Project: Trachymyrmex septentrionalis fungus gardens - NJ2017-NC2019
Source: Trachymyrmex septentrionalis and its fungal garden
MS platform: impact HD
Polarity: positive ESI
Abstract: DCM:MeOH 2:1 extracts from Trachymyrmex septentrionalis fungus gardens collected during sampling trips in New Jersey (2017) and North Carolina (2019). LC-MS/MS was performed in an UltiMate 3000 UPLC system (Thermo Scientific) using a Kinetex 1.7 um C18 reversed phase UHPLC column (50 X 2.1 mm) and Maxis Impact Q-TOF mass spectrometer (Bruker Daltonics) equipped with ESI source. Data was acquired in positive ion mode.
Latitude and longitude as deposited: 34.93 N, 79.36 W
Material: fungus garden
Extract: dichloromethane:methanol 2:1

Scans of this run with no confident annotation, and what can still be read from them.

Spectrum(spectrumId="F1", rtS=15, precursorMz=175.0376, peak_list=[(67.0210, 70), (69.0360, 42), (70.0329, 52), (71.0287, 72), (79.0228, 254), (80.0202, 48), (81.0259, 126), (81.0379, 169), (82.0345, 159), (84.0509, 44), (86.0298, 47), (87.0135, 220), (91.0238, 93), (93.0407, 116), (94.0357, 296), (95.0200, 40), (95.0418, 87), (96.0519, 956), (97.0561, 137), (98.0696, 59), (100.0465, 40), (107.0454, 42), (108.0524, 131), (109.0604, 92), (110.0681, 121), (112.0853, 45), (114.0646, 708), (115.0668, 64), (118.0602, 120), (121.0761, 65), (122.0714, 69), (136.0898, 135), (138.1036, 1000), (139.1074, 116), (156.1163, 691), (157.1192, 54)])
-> No formula scored well. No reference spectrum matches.

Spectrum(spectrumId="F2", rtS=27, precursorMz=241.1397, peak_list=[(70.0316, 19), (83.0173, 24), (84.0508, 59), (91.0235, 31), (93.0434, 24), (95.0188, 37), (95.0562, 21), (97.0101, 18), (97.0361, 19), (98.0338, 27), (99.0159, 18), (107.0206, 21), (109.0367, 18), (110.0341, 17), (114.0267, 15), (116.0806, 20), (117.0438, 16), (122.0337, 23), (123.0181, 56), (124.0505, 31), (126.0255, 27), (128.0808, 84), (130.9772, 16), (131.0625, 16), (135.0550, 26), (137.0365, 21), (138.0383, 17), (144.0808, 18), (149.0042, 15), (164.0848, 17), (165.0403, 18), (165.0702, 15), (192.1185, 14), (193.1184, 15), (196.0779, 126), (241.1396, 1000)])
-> Low-mass fragments fit 124.0505 C5H6N3O+. No formula scored well. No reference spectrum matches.

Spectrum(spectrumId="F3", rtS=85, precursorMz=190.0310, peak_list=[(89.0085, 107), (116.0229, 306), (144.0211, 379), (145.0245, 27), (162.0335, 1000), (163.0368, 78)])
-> Probably not a sample metabolite as such: calcium adduct ion, CaC6H13NOCl+.

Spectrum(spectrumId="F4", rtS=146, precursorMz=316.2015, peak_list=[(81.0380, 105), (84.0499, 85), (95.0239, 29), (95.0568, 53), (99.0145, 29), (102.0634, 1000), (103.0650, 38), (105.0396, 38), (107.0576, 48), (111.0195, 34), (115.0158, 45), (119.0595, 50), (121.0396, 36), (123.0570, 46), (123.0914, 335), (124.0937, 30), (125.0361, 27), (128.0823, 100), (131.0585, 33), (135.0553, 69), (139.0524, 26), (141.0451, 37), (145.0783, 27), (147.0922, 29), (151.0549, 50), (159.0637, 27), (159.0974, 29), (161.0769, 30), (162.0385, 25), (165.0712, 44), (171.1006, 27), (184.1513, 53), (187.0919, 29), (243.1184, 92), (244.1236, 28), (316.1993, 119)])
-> Low-mass fragments fit 128.0823 C5H10N3O+, 123.0914 C7H11N2+. No formula scored well. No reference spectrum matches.

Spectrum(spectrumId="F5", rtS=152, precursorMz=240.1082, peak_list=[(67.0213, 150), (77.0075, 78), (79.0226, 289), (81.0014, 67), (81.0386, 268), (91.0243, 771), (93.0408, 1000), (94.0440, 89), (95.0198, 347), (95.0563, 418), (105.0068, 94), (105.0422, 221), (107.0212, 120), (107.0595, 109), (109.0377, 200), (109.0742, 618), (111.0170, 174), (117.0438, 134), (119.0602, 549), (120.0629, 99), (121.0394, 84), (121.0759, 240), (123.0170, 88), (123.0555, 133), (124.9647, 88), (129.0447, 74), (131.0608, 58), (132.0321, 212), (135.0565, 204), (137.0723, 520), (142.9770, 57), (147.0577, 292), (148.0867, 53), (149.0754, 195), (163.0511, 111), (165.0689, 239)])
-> Low-mass fragments fit 123.0555 C6H7N2O+. No formula scored well. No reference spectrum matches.

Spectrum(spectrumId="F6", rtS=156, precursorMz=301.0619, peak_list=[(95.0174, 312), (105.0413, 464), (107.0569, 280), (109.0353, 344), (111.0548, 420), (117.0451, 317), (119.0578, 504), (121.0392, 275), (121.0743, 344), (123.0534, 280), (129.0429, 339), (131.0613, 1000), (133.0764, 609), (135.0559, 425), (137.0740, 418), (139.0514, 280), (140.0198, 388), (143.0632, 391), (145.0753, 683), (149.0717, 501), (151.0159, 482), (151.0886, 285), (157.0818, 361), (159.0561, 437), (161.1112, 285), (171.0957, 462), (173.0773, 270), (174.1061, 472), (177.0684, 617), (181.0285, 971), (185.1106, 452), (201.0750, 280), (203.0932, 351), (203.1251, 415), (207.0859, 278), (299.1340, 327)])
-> Low-mass fragments fit 121.0392 C6H5N2O+, 117.0451 C7H5N2+, 111.0548 C5H7N2O+. No formula scored well. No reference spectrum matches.

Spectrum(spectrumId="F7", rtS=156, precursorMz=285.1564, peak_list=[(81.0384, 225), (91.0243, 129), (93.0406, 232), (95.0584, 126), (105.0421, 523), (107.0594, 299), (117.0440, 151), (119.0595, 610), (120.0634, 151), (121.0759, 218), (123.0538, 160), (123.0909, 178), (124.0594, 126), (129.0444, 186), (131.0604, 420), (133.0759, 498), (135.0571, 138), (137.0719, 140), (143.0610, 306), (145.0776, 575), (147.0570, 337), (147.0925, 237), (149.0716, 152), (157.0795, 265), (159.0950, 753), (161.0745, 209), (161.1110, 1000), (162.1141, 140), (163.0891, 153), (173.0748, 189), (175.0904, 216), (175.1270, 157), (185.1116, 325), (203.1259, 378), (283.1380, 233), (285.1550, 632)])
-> Low-mass fragments fit 121.0759 C7H9N2+. No formula scored well. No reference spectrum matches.

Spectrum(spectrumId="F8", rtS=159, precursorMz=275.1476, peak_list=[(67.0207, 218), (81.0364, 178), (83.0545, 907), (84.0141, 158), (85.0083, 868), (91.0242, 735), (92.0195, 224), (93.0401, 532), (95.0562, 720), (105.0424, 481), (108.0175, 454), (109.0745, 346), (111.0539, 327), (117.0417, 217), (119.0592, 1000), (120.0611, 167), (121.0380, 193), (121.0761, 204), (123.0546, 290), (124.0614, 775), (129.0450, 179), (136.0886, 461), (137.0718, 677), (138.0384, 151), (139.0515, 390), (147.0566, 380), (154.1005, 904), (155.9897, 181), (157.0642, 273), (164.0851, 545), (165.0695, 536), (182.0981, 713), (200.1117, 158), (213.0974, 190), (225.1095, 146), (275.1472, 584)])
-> Low-mass fragments fit 121.0761 C7H9N2+. No formula scored well. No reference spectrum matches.
